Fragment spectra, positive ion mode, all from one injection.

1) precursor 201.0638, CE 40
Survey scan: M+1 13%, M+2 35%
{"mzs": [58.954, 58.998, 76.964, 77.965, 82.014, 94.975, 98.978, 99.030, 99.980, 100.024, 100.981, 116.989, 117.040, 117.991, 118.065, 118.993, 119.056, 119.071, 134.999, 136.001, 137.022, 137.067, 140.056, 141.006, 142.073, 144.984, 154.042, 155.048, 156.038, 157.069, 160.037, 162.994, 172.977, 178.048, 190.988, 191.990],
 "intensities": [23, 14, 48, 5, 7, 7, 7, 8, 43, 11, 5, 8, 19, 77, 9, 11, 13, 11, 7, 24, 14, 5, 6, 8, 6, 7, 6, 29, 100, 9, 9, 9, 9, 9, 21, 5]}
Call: Small ions: 119.071 C5H11O3+, 118.065 C8H8N+. Eluted at 349 s.

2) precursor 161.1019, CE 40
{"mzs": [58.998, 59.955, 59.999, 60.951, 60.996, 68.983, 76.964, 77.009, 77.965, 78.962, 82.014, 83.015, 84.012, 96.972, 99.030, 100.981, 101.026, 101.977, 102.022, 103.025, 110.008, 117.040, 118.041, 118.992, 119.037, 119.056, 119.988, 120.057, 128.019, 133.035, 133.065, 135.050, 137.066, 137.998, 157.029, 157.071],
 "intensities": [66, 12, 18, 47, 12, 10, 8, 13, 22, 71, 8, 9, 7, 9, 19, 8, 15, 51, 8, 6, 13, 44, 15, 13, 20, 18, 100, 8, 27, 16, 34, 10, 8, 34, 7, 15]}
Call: No confident match or formula. The spectrum may be mixed. Eluted at 343 s.

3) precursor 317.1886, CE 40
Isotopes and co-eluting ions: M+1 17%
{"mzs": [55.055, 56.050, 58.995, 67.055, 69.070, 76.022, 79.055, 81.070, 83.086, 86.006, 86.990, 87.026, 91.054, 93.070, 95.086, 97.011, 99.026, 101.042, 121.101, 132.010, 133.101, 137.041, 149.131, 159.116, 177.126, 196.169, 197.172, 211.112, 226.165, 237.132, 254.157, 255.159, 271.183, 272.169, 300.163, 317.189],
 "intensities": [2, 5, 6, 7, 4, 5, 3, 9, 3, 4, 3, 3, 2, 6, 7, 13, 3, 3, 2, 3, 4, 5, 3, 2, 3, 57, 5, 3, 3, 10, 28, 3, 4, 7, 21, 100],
 "ann": ["C4H7+", "C3H6N+", "C2H3S+", "C5H7+", "C5H9+", "C2H6NS+", "C6H7+", "C6H9+", "C6H11+", "C3H4NS+", "C3H3OS+", "C4H7S+", "", "C7H9+", "C7H11+", "C5H5S+", "C5H7S+", "C5H9S+", "C9H13+", "", "C10H13+", "C8H9S+", "", "", "", "C12H22NO+", "", "C7H19N2O3S+", "", "C14H21OS+ loss of CH8N2O2", "C14H24NOS+ loss of CH5NO2", "", "", "", "C15H26NO3S+ loss of NH3", "C15H29N2O3S+ precursor"]}
Call: Ion formula probably C15H29N2O3S+. (p = 0.88). Eluted at 327 s.

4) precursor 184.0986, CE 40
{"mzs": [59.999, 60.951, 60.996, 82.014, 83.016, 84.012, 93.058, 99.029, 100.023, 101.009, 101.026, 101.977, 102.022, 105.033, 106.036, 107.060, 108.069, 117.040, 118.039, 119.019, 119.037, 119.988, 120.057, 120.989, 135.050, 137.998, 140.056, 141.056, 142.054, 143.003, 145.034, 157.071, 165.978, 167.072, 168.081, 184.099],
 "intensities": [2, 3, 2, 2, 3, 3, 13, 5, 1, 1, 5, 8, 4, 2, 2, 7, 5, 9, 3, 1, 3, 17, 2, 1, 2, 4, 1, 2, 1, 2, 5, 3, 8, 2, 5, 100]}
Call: Small ions: 107.060 C6H7N2+. The spectrum may be mixed. Eluted at 355 s.

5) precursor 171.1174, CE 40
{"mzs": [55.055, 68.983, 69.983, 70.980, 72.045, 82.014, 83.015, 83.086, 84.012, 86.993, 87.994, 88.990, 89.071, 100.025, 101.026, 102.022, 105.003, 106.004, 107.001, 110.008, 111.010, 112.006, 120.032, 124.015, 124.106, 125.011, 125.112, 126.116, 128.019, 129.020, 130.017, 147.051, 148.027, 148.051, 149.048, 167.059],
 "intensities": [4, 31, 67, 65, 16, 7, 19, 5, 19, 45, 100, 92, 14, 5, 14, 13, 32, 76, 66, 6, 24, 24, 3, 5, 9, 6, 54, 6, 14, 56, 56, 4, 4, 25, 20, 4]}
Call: Mass differences fit CH2O2 to 125.112. The spectrum may be mixed. Eluted at 319 s.

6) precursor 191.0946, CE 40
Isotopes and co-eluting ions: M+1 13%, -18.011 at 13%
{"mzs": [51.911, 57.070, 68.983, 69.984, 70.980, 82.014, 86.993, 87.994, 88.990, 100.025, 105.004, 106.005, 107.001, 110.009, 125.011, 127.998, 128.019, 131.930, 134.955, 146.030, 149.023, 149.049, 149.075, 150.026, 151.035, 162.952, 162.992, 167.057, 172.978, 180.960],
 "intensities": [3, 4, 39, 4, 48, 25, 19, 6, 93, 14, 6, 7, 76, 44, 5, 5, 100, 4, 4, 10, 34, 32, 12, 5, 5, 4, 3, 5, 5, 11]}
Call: Mass differences fit C3H6 to 149.049. Eluted at 350 s.

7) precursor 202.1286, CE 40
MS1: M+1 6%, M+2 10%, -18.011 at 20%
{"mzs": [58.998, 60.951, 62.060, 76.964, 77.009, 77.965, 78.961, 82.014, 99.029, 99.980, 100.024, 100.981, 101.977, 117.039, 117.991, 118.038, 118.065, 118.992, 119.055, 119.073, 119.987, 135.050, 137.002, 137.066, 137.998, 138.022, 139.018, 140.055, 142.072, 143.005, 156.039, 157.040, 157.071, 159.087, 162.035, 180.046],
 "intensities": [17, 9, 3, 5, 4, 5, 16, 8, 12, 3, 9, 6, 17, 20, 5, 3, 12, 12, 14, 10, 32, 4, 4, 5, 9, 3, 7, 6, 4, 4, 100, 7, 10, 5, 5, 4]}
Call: Mass differences fit C2H7N to 157.071. Eluted at 355 s.

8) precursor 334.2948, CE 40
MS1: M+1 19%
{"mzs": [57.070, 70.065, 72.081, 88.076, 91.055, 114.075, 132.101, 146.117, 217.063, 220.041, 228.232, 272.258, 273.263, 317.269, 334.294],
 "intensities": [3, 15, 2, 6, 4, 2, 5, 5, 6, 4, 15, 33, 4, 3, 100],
 "ann": ["C4H9+", "C4H8N+", "C4H10N+", "C4H10NO+", "C7H7+", "", "C6H14NO2+", "C7H16NO2+", "", "", "C14H30NO+", "", "", "C18H37O4+ loss of NH3", "C18H40NO4+ precursor"]}
Call: Ion formula C18H40NO4+; adduct and structure open. Class: Organonitrogen compounds. (p = 0.97). Eluted at 356 s.

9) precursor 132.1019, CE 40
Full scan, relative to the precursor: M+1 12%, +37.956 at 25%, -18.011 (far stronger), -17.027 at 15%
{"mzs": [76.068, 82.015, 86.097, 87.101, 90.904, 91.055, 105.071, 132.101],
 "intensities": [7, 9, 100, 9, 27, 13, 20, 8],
 "ann": ["", "", "C5H12N+ loss of CH2O2", "", "", "", "", "C6H14NO2+ precursor"]}
Call: Ion C6H14NO2+, likely [M+H]+ of C6H13NO2; structure open. Class: Carboxylic acids and derivatives. A better scan would help confirm this. (p = 0.74). Eluted at 327 s.
Structure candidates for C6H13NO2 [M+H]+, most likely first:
Leucine, CC(C)CC(N)C(=O)O: 0.25
Isoleucine, CCC(C)C(N)C(=O)O: 0.04
none of these: 0.71

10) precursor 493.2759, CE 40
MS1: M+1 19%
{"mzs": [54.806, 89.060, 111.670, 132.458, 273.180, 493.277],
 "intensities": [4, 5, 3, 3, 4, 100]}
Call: Ion formula C22H46KO9+; adduct and structure open. Another ion of the same compound would help confirm this. Eluted at 353 s.

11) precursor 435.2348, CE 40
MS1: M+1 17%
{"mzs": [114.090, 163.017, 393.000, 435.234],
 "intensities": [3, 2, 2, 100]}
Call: Ion formula probably C19H40KO8+. Another ion of the same compound would help confirm this. Eluted at 354 s.

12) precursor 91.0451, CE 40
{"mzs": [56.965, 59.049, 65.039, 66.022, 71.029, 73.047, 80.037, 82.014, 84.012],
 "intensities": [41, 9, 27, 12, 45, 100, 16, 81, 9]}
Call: Not annotated. The spectrum may be mixed. Eluted at 324 s.

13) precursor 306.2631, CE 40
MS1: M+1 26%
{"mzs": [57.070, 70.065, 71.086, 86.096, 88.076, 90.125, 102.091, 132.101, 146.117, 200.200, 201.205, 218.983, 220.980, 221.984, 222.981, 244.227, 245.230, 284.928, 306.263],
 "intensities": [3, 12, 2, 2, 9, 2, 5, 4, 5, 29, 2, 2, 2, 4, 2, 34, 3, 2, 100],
 "ann": ["C4H9+", "C4H8N+", "C5H11+", "C5H12N+", "C4H10NO+", "", "C5H12NO+", "C6H14NO2+", "C7H16NO2+", "", "", "", "", "", "", "C14H30NO2+ loss of C2H6O2", "", "", "C16H36NO4+ precursor"]}
Call: Tentatively 2-[2-[2-(2-hydroxyethoxy)ethyl-octylamino]ethoxy]ethanol, CCCCCCCCN(CCOCCO)CCOCCO (C16H35NO4, [M+H]+). (p = 0.58). Eluted at 326 s.
Structure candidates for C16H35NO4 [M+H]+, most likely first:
2-[2-[2-(2-hydroxyethoxy)ethyl-octylamino]ethoxy]ethanol, CCCCCCCCN(CCOCCO)CCOCCO: 0.58
none of these: 0.42

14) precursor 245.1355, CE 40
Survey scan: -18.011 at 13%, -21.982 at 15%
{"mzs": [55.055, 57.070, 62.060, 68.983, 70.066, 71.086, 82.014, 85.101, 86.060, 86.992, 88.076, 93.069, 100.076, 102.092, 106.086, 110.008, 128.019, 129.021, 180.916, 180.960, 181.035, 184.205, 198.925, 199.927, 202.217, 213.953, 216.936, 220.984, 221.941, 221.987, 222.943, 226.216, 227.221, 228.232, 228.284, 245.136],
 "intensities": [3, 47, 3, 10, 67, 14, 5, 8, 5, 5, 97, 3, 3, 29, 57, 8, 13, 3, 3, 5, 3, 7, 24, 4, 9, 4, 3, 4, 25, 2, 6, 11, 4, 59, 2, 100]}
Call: Small ions: 106.086 C4H12NO2+, 86.060 C4H8NO+, 85.101 C6H13+, 71.086 C5H11+, 57.070 C4H9+. Eluted at 356 s.

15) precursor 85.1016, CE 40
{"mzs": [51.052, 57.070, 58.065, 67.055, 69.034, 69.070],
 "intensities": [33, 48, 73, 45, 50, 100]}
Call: Ion formula probably C6H13+. The spectrum may be mixed. Eluted at 357 s.

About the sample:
Source: Homo sapiens
Instrument: Thermo Orbitrap Exploris 120
Material: whole blood
Method: positive ion mode, C18
Sample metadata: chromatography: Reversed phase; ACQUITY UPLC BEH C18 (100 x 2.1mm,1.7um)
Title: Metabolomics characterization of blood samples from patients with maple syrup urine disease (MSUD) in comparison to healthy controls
